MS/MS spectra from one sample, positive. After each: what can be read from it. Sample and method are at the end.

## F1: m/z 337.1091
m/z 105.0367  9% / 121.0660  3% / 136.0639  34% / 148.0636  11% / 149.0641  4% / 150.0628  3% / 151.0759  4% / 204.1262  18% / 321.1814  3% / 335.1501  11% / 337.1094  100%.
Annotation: Ion formula probably C18H18NaO5+. A better scan would help confirm this. Retention time: 194 s.

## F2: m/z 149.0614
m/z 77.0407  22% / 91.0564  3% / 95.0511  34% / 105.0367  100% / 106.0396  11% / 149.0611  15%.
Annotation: Ion formula probably C9H9O2+. A better scan would help confirm this. Much of the strong signal is not assigned to this ion. Retention time: 195 s.

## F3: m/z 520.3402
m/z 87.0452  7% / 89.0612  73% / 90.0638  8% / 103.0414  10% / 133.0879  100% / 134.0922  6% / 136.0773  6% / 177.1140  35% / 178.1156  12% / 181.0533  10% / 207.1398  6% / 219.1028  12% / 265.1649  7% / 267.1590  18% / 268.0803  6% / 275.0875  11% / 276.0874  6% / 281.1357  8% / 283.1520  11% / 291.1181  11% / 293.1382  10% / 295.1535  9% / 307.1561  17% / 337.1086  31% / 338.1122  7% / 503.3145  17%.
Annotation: Losses from the precursor: NH3 to 503.3145. Tentatively undecaethylene glycol, OCCOCCOCCOCCOCCOCCOCCOCCOCCOCCOCCO (C22H46O12, [M+NH4]+). A better scan would help confirm this. Retention time: 195 s.
Ranked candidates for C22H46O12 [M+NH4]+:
  undecaethylene glycol, OCCOCCOCCOCCOCCOCCOCCOCCOCCOCCOCCO, p=0.62
  other, p=0.38

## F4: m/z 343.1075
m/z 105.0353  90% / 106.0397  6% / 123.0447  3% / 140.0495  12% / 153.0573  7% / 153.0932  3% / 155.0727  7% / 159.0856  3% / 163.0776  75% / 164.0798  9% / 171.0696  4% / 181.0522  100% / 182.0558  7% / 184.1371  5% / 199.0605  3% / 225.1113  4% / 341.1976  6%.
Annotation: Losses from the precursor: C6H10O5 to 181.0522. Ion formula C15H19O9+; adduct and structure open. Much of the strong signal is not assigned to this ion. Retention time: 200 s.

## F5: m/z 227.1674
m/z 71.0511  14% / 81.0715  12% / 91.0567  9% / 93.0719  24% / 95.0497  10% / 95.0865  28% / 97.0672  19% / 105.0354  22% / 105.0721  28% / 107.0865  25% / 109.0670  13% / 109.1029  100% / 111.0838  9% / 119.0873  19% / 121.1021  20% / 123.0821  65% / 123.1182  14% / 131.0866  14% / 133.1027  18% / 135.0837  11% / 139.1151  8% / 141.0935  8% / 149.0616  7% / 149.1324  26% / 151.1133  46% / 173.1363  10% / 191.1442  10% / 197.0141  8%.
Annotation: Ion C13H23O3+, likely [M+H]+ of C13H22O3; structure open. Retention time: 203 s.

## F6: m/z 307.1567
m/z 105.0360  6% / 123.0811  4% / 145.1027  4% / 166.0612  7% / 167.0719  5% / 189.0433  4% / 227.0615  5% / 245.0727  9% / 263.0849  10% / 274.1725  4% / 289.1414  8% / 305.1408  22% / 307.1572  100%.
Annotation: Losses from the precursor: C6H10O5 to 145.1027. Ion formula probably C17H23O5+. A better scan would help confirm this. Retention time: 210 s.

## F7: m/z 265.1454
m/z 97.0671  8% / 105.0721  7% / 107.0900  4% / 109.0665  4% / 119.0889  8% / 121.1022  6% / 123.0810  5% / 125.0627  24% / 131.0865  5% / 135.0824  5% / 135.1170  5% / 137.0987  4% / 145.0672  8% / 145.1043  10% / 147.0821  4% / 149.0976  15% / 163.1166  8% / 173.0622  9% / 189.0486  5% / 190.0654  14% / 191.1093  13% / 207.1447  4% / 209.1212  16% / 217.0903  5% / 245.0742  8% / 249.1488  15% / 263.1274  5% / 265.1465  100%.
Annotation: Losses from the precursor: C6H10O4 to 119.0889. Ion formula probably C15H21O4+. A better scan would help confirm this. Retention time: 214 s.

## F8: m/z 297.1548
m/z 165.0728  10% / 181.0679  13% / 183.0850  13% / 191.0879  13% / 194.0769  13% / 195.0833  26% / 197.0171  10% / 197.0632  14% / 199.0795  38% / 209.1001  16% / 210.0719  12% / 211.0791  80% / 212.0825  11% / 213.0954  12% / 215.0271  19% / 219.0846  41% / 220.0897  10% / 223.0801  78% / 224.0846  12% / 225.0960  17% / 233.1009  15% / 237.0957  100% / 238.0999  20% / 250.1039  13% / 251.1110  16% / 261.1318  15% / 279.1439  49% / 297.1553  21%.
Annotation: Reads as metal adduct ion. Retention time: 225 s.

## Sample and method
Species: Homo sapiens
Mass spectrometer: maXis
Preparation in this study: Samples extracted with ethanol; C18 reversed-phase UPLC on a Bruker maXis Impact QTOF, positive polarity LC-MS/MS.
Method: C18 RP-UPLC maXis Impact positive mode
Clinical group: healthy late preterm infant
Material: oral cavity swab
Keywords: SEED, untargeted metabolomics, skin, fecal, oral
